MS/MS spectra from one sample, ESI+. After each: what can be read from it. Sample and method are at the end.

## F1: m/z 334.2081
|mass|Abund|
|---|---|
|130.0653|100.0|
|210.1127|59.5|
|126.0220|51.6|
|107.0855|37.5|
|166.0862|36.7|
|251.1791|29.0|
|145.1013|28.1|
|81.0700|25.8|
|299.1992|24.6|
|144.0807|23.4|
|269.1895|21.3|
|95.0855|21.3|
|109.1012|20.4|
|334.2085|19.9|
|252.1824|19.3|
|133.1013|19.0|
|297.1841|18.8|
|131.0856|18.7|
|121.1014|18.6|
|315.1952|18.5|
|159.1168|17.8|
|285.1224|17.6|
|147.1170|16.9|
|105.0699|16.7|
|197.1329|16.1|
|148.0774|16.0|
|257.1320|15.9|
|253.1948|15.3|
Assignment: Tentative composition C20H29O4+. The selected precursor is its M+1 isotope peak. Retention 3.2 min.

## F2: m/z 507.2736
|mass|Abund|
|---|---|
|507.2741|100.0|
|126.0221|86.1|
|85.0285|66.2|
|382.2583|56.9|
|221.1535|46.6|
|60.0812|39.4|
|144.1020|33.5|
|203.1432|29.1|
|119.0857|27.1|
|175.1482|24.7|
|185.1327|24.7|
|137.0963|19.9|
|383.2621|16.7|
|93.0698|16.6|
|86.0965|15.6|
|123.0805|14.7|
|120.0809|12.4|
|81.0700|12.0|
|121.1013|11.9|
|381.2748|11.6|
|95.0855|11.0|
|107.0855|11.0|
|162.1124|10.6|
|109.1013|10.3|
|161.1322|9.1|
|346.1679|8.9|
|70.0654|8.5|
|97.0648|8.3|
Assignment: Ion C23H43N2O8S+, likely [M+H]+ of C23H42N2O8S; structure open. Estimated probability 0.78. Retention 3.2 min.
Structure candidates for C23H42N2O8S [M+H]+, most likely first: C[N+](C)(C)CC(CC(=O)[O-])OC(=O)CCCCCCCC=CCCCC(=O)NCCS(=O)(=O)O (in silico): 0.11; not listed: 0.89
Peak formulas, by exact mass: 60.0812 C3H10N+; 70.0654 C4H8N+; 81.0700 C6H9+; 85.0285 C4H5O2+; 86.0965 C5H12N+; 93.0698 C7H9+; 95.0855 C7H11+; 97.0648 C6H9O+; 107.0855 C8H11+; 109.1013 C8H13+; 119.0857 C9H11+; 120.0809 C8H10N+; 121.1013 C9H13+; 123.0805 C8H11O+; 126.0221 C2H8NO3S+; 137.0963 C9H13O+; 144.1020 C7H14NO2+; 161.1322 C12H17+; 162.1124 C7H16NO3+; 175.1482 C13H19+; 185.1327 C14H17+; 203.1432 C14H19O+; 221.1535 C14H21O2+; 346.1679 C16H28NO5S+; 381.2748 C21H37N2O4+; 382.2583 C21H36NO5+; 507.2741 C23H43N2O8S+ (precursor)

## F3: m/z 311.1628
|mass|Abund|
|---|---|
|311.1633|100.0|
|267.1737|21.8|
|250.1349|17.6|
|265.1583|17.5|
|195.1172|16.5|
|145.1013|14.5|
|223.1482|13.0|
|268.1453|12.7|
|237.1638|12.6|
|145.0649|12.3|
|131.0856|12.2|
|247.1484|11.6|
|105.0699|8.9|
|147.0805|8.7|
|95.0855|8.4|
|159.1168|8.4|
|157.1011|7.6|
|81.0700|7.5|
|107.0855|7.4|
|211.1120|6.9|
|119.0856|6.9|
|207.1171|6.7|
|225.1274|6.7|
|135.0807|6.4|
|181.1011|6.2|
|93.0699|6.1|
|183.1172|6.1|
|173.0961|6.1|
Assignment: Tentative composition C20H23O3+. A better scan would help confirm this. Estimated probability 0.70. Retention 3.2 min.
Peak formulas, by exact mass: 81.0700 C6H9+; 93.0699 C7H9+; 95.0855 C7H11+; 105.0699 C8H9+; 107.0855 C8H11+; 119.0856 C9H11+; 131.0856 C10H11+; 135.0807 C9H11O+; 145.0649 C10H9O+; 145.1013 C11H13+; 147.0805 C10H11O+; 157.1011 C12H13+; 159.1168 C12H15+; 173.0961 C12H13O+; 181.1011 C14H13+; 183.1172 C14H15+; 195.1172 C15H15+; 207.1171 C16H15+; 211.1120 C15H15O+; 223.1482 C17H19+ loss of C3H4O3; 225.1274 C16H17O+ loss of C4H6O2; 237.1638 C18H21+ loss of C2H2O3; 247.1484 C19H19+ loss of CH2O2 + H2O; 250.1349 C18H18O+•; 265.1583 C19H21O+ loss of CH2O2; 267.1737 C19H23O+ loss of CO2; 268.1453 C18H20O2+•; 311.1633 C20H23O3+ (precursor)

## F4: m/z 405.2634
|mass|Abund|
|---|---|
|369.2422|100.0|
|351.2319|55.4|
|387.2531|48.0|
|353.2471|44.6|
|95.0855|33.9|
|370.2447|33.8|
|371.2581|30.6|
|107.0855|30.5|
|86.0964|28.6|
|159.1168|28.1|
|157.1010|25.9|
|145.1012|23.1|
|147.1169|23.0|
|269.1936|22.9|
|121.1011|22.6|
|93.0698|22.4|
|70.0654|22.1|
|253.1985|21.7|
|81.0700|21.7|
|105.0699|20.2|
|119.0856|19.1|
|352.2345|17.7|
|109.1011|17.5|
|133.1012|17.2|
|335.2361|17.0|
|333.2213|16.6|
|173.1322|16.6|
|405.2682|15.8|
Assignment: Mass differences fit H2O to 387.2531, 2 H2O to 369.2422, 3 H2O to 351.2319. By mass alone: 173.1322 C13H17+, 159.1168 C12H15+, 157.1010 C12H13+, 147.1169 C11H15+, 145.1012 C11H13+, 133.1012 C10H13+, 121.1011 C9H13+, 119.0856 C9H11+, 109.1011 C8H13+, 107.0855 C8H11+, 105.0699 C8H9+, 95.0855 C7H11+, 93.0698 C7H9+, 86.0964 C5H12N+, 81.0700 C6H9+, 70.0654 C4H8N+. Commonly read as 86.0964 (leucine or isoleucine immonium), 70.0654 (proline immonium), though other structures fit. No confident formula. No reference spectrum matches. Retention 3.2 min.

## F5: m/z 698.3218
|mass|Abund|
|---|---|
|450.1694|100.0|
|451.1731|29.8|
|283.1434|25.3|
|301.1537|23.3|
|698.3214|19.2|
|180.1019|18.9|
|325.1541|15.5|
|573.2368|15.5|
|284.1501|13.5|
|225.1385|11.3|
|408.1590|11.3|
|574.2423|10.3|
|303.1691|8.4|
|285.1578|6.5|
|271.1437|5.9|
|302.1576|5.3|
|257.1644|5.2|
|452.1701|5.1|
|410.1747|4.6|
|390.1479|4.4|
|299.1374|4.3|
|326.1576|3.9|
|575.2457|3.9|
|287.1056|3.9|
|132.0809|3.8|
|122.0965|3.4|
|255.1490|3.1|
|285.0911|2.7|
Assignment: Ion C35H48N5O8S+, likely [M+H]+ of C35H47N5O8S; structure open. Likely class: Tetrapyrroles and derivatives. Estimated probability 0.85. Retention 3.2 min.
Peak formulas, by exact mass: 180.1019 C10H14NO2+; 257.1644 C16H21N2O+; 285.1578 C9H25N4O4S+; 390.1479 C19H24N3O4S+; 408.1590 C19H26N3O5S+; 450.1694 C21H28N3O6S+; 452.1701 C25H26NO7+; 573.2368 C28H37N4O7S+; 574.2423 C33H36NO8+; 698.3214 C35H48N5O8S+ (precursor)

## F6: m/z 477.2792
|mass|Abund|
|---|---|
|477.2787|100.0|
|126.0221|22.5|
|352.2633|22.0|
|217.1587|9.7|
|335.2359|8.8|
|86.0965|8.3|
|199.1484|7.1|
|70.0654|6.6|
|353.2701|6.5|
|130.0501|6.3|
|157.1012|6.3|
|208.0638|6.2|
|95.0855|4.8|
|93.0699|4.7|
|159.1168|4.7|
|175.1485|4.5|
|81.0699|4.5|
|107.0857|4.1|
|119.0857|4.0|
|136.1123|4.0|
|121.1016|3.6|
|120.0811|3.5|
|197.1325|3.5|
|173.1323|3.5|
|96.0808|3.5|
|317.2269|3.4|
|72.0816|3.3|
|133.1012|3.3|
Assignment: By mass alone: 173.1323 C13H17+, 159.1168 C12H15+, 157.1012 C12H13+, 136.1123 C9H14N+, 133.1012 C10H13+, 130.0501 C5H8NO3+, 121.1016 C9H13+, 120.0811 C8H10N+, 119.0857 C9H11+, 107.0857 C8H11+, 96.0808 C6H10N+, 95.0855 C7H11+, 93.0699 C7H9+, 86.0965 C5H12N+, 81.0699 C6H9+, 72.0816 C4H10N+, 70.0654 C4H8N+. Commonly read as 120.0811 (phenylalanine immonium), 86.0965 (leucine or isoleucine immonium), 70.0654 (proline immonium), though other structures fit. Candidate ion formulas, none certain: C26H41N2O4S+ 0.08. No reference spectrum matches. Retention 3.2 min.

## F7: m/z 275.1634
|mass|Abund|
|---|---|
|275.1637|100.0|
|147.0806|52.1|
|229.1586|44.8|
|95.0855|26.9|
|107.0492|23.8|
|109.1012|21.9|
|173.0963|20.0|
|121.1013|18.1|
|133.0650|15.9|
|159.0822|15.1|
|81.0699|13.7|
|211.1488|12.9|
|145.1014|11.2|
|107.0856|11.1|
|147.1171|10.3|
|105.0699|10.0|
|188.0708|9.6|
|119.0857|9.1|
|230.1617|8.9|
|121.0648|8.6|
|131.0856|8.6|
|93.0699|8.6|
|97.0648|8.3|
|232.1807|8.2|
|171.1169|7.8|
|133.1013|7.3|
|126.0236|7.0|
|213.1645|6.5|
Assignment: Tentatively Podocarpic acid, CC1(C(=O)O)CCCC2(C)c3cc(O)ccc3CCC12 (C17H22O3, [M+H]+). Likely class: Prenol lipids. Estimated probability 0.55. Retention 3.2 min.
Structure candidates for C17H22O3 [M+H]+, most likely first: Podocarpic acid, CC1(C(=O)O)CCCC2(C)c3cc(O)ccc3CCC12: 0.55; 13-Hydroxy-8,11,13-podocarpatrien-18-oic acid, CC1(C(=O)O)CCCC2(C)c3ccc(O)cc3CCC12: 0.16; not listed: 0.29
Peak formulas, by exact mass: 81.0699 C6H9+; 93.0699 C7H9+; 95.0855 C7H11+; 97.0648 C6H9O+; 105.0699 C8H9+; 107.0492 C7H7O+; 107.0856 C8H11+; 109.1012 C8H13+; 119.0857 C9H11+; 121.0648 C8H9O+; 121.1013 C9H13+; 131.0856 C10H11+; 133.0650 C9H9O+; 133.1013 C10H13+; 145.1014 C11H13+; 147.0806 C10H11O+; 147.1171 C11H15+; 171.1169 C13H15+; 173.0963 C12H13O+; 211.1488 C16H19+ loss of CH2O2 + H2O; 213.1645 C16H21+ loss of CH2O3; 229.1586 C16H21O+ loss of CH2O2; 275.1637 C17H23O3+ (precursor)

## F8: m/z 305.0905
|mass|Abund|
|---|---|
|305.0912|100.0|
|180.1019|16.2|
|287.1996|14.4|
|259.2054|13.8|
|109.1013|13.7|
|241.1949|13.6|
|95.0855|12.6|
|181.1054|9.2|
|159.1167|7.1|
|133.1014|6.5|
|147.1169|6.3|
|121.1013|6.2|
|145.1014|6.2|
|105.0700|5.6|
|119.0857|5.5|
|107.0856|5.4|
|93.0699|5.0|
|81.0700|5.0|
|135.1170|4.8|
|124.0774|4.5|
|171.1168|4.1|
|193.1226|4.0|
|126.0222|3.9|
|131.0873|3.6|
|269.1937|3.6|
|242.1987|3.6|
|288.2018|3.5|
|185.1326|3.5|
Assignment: By mass alone: 121.1013 C9H13+, 119.0857 C9H11+, 109.1013 C8H13+, 107.0856 C8H11+, 105.0700 C8H9+, 95.0855 C7H11+, 93.0699 C7H9+, 81.0700 C6H9+. No confident formula. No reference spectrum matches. Retention 3.2 min.

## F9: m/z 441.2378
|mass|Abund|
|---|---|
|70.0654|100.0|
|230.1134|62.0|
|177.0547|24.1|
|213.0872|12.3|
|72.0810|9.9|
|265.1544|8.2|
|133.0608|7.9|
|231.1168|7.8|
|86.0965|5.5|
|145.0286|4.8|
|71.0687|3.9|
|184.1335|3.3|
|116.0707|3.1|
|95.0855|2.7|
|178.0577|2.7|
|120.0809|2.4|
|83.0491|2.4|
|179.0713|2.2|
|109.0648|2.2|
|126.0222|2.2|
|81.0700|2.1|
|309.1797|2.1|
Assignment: Ion C20H33N4O7+, likely [M+H]+ of C20H32N4O7; structure open. Estimated probability 0.81. Retention 3.2 min.
Peak formulas, by exact mass: 70.0654 C4H8N+; 72.0810 C4H10N+; 86.0965 C5H12N+; 133.0608 C4H9N2O3+; 145.0286 C9H5O2+; 177.0547 C10H9O3+; 213.0872 C9H13N2O4+; 230.1134 C9H16N3O4+; 265.1544 C14H21N2O3+

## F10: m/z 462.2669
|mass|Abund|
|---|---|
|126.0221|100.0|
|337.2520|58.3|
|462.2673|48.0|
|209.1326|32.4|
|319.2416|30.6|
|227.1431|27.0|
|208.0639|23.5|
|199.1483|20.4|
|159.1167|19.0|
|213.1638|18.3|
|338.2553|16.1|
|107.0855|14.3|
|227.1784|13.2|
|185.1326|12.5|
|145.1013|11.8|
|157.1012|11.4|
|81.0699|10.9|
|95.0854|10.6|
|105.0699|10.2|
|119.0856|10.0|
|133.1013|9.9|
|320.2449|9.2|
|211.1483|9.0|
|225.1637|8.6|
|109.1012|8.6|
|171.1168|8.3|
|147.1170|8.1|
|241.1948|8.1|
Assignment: Tentative composition C26H40NO4S+. Estimated probability 0.64. Retention 3.2 min.
Peak formulas, by exact mass: 81.0699 C6H9+; 95.0854 C7H11+; 105.0699 C8H9+; 107.0855 C8H11+; 109.1012 C8H13+; 119.0856 C9H11+; 126.0221 C2H8NO3S+; 133.1013 C10H13+; 145.1013 C11H13+; 147.1170 C11H15+; 157.1012 C12H13+; 159.1167 C12H15+; 171.1168 C13H15+; 185.1326 C14H17+; 199.1483 C15H19+; 208.0639 C7H14NO4S+; 209.1326 C16H17+; 211.1483 C16H19+; 213.1638 C16H21+; 225.1637 C17H21+; 227.1431 C16H19O+; 227.1784 C17H23+; 241.1948 C18H25+; 319.2416 C24H31+; 337.2520 C24H33O+; 462.2673 C26H40NO4S+ (precursor)

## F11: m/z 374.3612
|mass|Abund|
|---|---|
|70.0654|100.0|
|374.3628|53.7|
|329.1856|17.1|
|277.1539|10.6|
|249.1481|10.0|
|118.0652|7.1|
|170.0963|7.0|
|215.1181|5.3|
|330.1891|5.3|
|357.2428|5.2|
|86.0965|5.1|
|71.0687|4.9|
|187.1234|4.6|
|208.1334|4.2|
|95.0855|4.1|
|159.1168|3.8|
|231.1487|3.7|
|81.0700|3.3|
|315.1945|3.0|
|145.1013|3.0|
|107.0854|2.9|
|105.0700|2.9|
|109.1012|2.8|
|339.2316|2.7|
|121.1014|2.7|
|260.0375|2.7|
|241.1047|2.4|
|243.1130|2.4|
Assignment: By mass alone: 170.0963 C12H12N+, 118.0652 C8H8N+, 86.0965 C5H12N+, 70.0654 C4H8N+. Commonly read as 70.0654 (proline immonium), though other structures fit. Candidate ion formulas, none certain: C22H48NO3+ 0.11. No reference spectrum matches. Retention 3.2 min.

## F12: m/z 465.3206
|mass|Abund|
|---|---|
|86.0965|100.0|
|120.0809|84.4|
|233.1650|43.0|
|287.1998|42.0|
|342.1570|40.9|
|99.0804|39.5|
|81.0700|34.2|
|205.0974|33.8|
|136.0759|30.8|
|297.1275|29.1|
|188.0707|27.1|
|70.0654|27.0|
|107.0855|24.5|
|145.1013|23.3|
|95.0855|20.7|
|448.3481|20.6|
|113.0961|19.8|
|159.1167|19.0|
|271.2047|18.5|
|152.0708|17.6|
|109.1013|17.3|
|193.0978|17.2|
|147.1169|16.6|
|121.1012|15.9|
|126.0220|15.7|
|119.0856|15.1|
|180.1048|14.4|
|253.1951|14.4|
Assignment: By mass alone: 159.1167 C12H15+, 147.1169 C11H15+, 145.1013 C11H13+, 121.1012 C9H13+, 120.0809 C8H10N+, 119.0856 C9H11+, 109.1013 C8H13+, 107.0855 C8H11+, 95.0855 C7H11+, 86.0965 C5H12N+, 81.0700 C6H9+, 70.0654 C4H8N+. Commonly read as 120.0809 (phenylalanine immonium), 86.0965 (leucine or isoleucine immonium), 70.0654 (proline immonium), though other structures fit. No confident formula. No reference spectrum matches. Retention 3.2 min.

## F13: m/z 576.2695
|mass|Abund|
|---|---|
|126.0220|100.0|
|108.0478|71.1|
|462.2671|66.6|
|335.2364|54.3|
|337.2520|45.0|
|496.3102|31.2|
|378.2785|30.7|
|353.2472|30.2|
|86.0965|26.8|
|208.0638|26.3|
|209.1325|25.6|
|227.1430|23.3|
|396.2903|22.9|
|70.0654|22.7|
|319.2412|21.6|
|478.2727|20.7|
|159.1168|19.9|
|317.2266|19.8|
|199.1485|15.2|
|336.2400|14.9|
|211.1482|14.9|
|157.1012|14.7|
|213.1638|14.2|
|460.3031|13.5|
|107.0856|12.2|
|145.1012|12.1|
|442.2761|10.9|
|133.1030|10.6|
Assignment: Tentative composition C27H46NO8S2+. Estimated probability 0.80. Retention 3.2 min.
Peak formulas, by exact mass: 70.0654 C4H8N+; 86.0965 C5H12N+; 107.0856 C8H11+; 108.0478 C3H10NOS+; 126.0220 C2H8NO3S+; 145.1012 C11H13+; 157.1012 C12H13+; 159.1168 C12H15+; 199.1485 C15H19+; 208.0638 C7H14NO4S+; 209.1325 C16H17+; 211.1482 C16H19+; 213.1638 C16H21+; 227.1430 C16H19O+; 317.2266 C24H29+; 319.2412 C24H31+; 335.2364 C24H31O+; 337.2520 C24H33O+; 353.2472 C24H33O2+; 378.2785 C26H36NO+; 396.2903 C26H38NO2+; 442.2761 C24H42O5S+•; 462.2671 C26H40NO4S+; 478.2727 C27H42O5S+•; 496.3102 C27H46NO5S+ loss of SO3

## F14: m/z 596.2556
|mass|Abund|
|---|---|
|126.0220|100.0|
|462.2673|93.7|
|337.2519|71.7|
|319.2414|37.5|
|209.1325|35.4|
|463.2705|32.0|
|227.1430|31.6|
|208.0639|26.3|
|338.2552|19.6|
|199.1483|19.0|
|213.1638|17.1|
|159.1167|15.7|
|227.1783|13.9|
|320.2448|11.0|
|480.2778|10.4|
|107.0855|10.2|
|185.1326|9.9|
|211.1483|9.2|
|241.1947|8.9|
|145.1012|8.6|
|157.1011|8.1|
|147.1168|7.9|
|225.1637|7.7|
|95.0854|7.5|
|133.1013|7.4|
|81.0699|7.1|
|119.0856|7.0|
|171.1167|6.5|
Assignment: [M+H]+ of C26H45NO10S2; a weak lead is 3-Sulfocholyltaurine, CC(CCC(=O)NCCS(=O)(=O)O)C1CCC2C3C(O)CC4CC(OS(=O)(=O)O)CCC4(C)C3CC(O)C12C or something close to it. Likely class: Steroids and steroid derivatives. Estimated probability 0.52. Retention 3.2 min.
Structure candidates for C26H45NO10S2 [M+H]+, most likely first: 3-Sulfocholyltaurine, CC(CCC(=O)NCCS(=O)(=O)O)C1CCC2C3C(O)CC4CC(OS(=O)(=O)O)CCC4(C)C3CC(O)C12C: 0.40; CC(CCC(=O)NCCS(=O)(=O)O)C1CCC2C3C(OS(=O)(=O)O)CC4CC(O)CCC4(C)C3CC(O)C12C: 0.13; CC(CCC(=O)NCCS(=O)(=O)O)C1CCC2C3C(OS(=O)(=O)O)C(O)C4CC(O)CCC4(C)C3CCC12C: 0.06; not listed: 0.41
Peak formulas, by exact mass: 81.0699 C6H9+; 95.0854 C7H11+; 107.0855 C8H11+; 119.0856 C9H11+; 126.0220 C2H8NO3S+; 133.1013 C10H13+; 145.1012 C11H13+; 147.1168 C11H15+; 157.1011 C12H13+; 159.1167 C12H15+; 171.1167 C13H15+; 185.1326 C14H17+; 199.1483 C15H19+; 208.0639 C7H14NO4S+; 209.1325 C16H17+; 211.1483 C16H19+; 213.1638 C16H21+; 225.1637 C17H21+; 227.1430 C16H19O+; 227.1783 C17H23+; 241.1947 C18H25+; 319.2414 C24H31+; 337.2519 C24H33O+; 462.2673 C22H40NO9+; 480.2778 C22H42NO10+

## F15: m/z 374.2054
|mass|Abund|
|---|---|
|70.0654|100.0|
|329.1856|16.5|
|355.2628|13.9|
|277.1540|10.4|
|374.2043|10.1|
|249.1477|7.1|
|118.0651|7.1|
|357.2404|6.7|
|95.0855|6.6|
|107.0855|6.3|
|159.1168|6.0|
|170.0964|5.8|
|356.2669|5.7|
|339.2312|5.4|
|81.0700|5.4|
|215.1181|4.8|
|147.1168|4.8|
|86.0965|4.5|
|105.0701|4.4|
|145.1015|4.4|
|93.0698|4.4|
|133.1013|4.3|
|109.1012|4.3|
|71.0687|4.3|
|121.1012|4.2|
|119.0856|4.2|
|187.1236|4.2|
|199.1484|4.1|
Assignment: Ion C20H28N3O4+, likely [M+H]+ of C20H27N3O4; structure open. Estimated probability 0.73. Retention 3.2 min.
Peak formulas, by exact mass: 70.0654 C4H8N+; 81.0700 C6H9+; 86.0965 C5H12N+; 93.0698 C7H9+; 95.0855 C7H11+; 105.0701 C8H9+; 107.0855 C8H11+; 109.1012 C8H13+; 118.0651 C8H8N+; 119.0856 C9H11+; 121.1012 C9H13+; 133.1013 C10H13+; 145.1015 C11H13+; 147.1168 C11H15+; 159.1168 C12H15+; 170.0964 C12H12N+; 187.1236 C12H15N2+; 199.1484 C15H19+; 215.1181 C13H15N2O+; 249.1477 C15H21O3+; 277.1540 C15H21N2O3+ loss of C5H7NO; 329.1856 C19H25N2O3+ loss of CH3NO; 374.2043 C20H28N3O4+ (precursor)

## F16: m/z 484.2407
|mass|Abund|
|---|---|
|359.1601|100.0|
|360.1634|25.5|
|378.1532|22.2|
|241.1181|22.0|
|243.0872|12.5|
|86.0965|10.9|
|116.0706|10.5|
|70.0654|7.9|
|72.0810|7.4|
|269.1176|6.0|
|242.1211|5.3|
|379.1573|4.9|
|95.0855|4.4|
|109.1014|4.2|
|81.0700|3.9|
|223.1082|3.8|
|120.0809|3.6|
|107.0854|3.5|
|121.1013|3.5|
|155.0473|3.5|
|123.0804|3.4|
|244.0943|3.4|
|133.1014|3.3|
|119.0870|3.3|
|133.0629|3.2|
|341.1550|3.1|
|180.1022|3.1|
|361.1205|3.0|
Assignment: By mass alone: 116.0706 C5H10NO2+, 86.0965 C5H12N+, 72.0810 C4H10N+, 70.0654 C4H8N+. No confident formula. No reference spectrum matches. Retention 3.3 min.

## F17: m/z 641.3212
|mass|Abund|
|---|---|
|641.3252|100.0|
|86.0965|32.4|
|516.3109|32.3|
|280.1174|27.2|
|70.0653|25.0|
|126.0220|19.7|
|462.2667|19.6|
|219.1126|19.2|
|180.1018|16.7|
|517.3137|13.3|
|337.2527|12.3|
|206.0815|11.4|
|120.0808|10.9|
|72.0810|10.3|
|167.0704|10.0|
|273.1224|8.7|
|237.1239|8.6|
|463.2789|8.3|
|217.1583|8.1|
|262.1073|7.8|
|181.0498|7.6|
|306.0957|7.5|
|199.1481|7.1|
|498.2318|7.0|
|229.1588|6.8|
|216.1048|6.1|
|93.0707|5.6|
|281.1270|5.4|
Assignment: By mass alone: 120.0808 C8H10N+, 93.0707 C7H9+, 86.0965 C5H12N+, 72.0810 C4H10N+, 70.0653 C4H8N+. Commonly read as 120.0808 (phenylalanine immonium), 86.0965 (leucine or isoleucine immonium), 70.0653 (proline immonium), though other structures fit. No confident formula. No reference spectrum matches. Retention 3.3 min.

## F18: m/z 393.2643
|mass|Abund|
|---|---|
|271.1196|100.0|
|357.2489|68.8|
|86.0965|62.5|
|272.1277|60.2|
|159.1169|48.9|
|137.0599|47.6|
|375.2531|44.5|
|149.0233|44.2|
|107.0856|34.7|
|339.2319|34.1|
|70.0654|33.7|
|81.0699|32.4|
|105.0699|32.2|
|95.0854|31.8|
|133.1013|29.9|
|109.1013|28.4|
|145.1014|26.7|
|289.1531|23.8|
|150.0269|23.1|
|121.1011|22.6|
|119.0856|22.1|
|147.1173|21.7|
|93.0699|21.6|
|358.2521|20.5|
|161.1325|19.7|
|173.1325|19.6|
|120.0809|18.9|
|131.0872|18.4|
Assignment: Mass differences fit H2O to 375.2531, 3 H2O to 339.2319. By mass alone: 173.1325 C13H17+, 161.1325 C12H17+, 159.1169 C12H15+, 147.1173 C11H15+, 145.1014 C11H13+, 133.1013 C10H13+, 121.1011 C9H13+, 120.0809 C8H10N+, 119.0856 C9H11+, 109.1013 C8H13+, 107.0856 C8H11+, 105.0699 C8H9+, 95.0854 C7H11+, 93.0699 C7H9+, 86.0965 C5H12N+, 81.0699 C6H9+, 70.0654 C4H8N+. Commonly read as 120.0809 (phenylalanine immonium), 86.0965 (leucine or isoleucine immonium), 70.0654 (proline immonium), though other structures fit. No confident formula. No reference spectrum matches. Retention 3.3 min.

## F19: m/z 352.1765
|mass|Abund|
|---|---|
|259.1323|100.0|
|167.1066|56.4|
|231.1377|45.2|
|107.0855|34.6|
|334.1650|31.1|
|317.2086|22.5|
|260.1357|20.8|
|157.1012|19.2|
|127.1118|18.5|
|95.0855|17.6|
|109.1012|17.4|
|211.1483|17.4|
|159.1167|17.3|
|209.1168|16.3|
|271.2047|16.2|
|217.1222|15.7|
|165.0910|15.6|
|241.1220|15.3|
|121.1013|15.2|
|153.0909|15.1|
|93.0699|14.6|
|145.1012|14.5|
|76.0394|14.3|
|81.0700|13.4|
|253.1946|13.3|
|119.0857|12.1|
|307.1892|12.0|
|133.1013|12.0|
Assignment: Ion C15H30NO6S+, likely [M+H]+ of C15H29NO6S; structure open. Estimated probability 0.78. Retention 3.3 min.
Structure candidates for C15H29NO6S [M+H]+, most likely first: O=C(O)CCCCCCCCCCCC(=O)NCCS(=O)(=O)O (in silico): 0.16; not listed: 0.84
Peak formulas, by exact mass: 76.0394 C2H6NO2+; 81.0700 C6H9+; 93.0699 C7H9+; 95.0855 C7H11+; 107.0855 C8H11+; 109.1012 C8H13+; 119.0857 C9H11+; 121.1013 C9H13+; 127.1118 C8H15O+; 133.1013 C10H13+; 145.1012 C11H13+; 153.0909 C9H13O2+; 157.1012 C12H13+; 159.1167 C12H15+; 165.0910 C10H13O2+; 167.1066 C10H15O2+; 209.1168 C12H17O3+; 217.1222 C14H17O2+

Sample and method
Species: Mus musculus
MS platform: Q-Exactive
Preparation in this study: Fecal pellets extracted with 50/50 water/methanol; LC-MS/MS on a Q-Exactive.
Time: collection 11
Genotype: LDLR knockout
Extract: 50/50 water/methanol
Treatment: intermittent hypoxia (IHH)
Latitude and longitude as deposited: 32.84 N, 117.26 W
Dose: 8 weeks
Cage: 1
Medium: high-fat diet
Setting: In chamber
Material: feces
Title: Mouse Fecal Metabolites
Repository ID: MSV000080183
